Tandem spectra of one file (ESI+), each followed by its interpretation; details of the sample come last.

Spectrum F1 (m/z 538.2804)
- main peaks [> 25 %]: 148.0067 [C4H6NO3S+],502.2590
- other peaks [≤ 25 %]: 128.0231,150.0028 [C3H4NO6+],166.0146,337.2495 [C22H34NaO+],394.2694,395.2505,413.2674,484.2489,503.2601,504.2639,520.2670 [C26H43NNaO6S+ (loss of H2O)],521.2656
Which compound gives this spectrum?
C26H45NNaO7S+; most likely C26H45NO7S as [M+Na]+. No structure assigned. tR 258 s.

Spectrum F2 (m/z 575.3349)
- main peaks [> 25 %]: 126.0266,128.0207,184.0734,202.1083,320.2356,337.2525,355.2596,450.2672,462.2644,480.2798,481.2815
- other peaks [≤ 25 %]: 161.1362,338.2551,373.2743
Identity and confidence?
Unassigned. tR 267 s.

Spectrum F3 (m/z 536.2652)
- main peaks [> 25 %]: 148.0073 [C4H6NO3S+],411.2529
- other peaks [≤ 25 %]: 78.9438,86.0627,160.1327 [C8H18NO2+],393.2365,395.2548 [C24H36NaO3+],410.2608,412.2509,502.2716,518.2523 [C26H41NNaO6S+ (loss of H2O)],519.2482,520.2715,536.2644 [C26H43NNaO7S+ precursor]
What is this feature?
C26H43NNaO7S+; most likely C26H43NO7S as [M+Na]+. No structure assigned. Class: Steroids and steroid derivatives. tR 274 s.

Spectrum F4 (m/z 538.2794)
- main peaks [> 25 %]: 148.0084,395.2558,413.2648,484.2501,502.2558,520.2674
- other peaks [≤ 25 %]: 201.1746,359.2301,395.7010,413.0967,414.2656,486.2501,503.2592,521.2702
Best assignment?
Composition C26H45NNaO7S+; not identified further. tR 289 s.

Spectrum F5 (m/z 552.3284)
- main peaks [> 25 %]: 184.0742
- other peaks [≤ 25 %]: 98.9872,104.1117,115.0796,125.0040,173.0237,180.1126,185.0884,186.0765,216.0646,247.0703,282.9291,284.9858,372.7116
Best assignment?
Best ion formula, uncertain: C26H51NO9P+. tR 307 s.

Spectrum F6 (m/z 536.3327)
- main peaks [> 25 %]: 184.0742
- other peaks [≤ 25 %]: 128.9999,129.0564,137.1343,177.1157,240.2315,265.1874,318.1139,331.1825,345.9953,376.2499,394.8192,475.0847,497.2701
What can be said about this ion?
Best ion formula, uncertain: C26H51NO8P+. A better scan would help confirm this. Much of the strong signal is not assigned to this ion. tR 331 s.

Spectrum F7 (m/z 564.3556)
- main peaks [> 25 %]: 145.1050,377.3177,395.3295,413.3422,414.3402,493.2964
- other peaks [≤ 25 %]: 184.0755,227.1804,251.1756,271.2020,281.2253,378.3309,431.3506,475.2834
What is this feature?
Best ion formula, uncertain: C28H54NO8S+. This ion alone may not settle the call. tR 332 s.

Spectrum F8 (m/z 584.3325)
- main peaks [> 25 %]: 184.0747 [C12H10NO+]
- other peaks [≤ 25 %]: 104.1147,125.0016,153.0952,175.0719,208.0671,244.1080,250.1703,270.0463,279.1372,425.8275,451.2634,566.3271 [C30H49NO7P+ (loss of H2O)],567.3274
Which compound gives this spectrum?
Best ion formula, uncertain: C30H51NO8P+. A better scan would help confirm this. tR 335 s.

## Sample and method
Species: Mus musculus
Acquired on: maXis
Extract: ethanol-water (9:1)
Health: healthy
Genotype: germ free
Sex: female
Method: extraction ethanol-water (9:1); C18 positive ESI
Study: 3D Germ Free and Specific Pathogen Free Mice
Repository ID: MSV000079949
